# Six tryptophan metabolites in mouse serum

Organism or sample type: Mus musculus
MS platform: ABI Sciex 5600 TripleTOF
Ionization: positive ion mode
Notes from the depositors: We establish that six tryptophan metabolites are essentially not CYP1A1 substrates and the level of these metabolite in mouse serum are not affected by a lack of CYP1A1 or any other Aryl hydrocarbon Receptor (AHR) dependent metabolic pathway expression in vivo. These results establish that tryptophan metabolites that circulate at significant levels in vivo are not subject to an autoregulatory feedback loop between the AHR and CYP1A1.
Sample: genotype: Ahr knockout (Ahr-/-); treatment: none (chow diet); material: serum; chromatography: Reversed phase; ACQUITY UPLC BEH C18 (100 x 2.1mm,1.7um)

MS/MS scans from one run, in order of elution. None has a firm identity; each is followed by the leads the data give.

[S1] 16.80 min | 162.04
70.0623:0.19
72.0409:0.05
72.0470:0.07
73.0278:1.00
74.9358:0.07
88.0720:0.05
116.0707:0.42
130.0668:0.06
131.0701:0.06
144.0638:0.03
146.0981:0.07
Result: No annotation.

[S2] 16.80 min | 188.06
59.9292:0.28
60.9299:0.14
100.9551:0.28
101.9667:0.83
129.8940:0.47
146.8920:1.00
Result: Likely inorganic or metal-containing ion. Estimated probability 0.80.

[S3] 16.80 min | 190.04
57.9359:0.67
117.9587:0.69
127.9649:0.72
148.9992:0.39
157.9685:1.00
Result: Likely inorganic or metal-containing ion. A better scan would help confirm this. Estimated probability 0.78.

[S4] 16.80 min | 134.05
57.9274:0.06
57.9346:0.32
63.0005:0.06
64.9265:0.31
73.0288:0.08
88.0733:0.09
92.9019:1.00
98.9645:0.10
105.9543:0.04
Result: Likely inorganic or metal-containing ion. Estimated probability 0.80.

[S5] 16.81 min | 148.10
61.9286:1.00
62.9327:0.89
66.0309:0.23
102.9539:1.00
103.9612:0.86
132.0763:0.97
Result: Likely inorganic or metal-containing ion. Estimated probability 0.80.

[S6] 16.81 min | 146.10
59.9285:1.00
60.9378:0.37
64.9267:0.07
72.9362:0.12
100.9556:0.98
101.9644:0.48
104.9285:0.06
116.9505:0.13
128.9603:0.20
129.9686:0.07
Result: Likely inorganic or metal-containing ion. Estimated probability 0.80.

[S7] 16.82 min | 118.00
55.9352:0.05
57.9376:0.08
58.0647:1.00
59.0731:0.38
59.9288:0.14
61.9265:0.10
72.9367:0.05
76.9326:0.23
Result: Likely inorganic or metal-containing ion. A better scan would help confirm this. Estimated probability 0.78.

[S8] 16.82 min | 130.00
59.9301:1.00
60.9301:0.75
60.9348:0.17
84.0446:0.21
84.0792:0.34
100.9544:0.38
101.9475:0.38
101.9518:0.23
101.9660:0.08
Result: Likely inorganic or metal-containing ion. Estimated probability 0.80.

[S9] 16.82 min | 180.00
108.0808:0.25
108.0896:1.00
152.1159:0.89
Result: Likely inorganic or metal-containing ion. A better scan would help confirm this. Estimated probability 0.78.

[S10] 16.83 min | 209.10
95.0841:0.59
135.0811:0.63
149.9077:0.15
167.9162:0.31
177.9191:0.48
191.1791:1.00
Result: Likely inorganic or metal-containing ion. A better scan would help confirm this. Estimated probability 0.78.

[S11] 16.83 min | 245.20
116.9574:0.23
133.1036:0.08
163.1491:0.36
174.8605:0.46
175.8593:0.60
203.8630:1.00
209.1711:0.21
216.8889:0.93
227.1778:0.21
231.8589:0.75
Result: Likely inorganic or metal-containing ion. A better scan would help confirm this. Estimated probability 0.78.

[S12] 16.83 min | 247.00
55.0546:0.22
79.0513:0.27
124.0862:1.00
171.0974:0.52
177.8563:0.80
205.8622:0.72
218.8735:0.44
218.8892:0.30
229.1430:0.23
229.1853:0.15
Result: Likely inorganic or metal-containing ion. A better scan would help confirm this. Estimated probability 0.78.

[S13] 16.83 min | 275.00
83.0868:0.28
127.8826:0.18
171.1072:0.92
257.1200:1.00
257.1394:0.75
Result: Likely inorganic or metal-containing ion. A better scan would help confirm this. Estimated probability 0.78.

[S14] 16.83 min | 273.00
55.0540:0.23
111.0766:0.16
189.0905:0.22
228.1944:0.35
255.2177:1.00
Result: Likely inorganic or metal-containing ion. A better scan would help confirm this. Estimated probability 0.78.

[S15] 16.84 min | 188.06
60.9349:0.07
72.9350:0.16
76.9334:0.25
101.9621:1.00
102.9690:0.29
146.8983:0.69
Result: Likely inorganic or metal-containing ion. Estimated probability 0.80.

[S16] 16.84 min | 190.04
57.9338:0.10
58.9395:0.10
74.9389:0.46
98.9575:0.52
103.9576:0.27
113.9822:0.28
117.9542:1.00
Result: Likely inorganic or metal-containing ion. A better scan would help confirm this. Estimated probability 0.78.
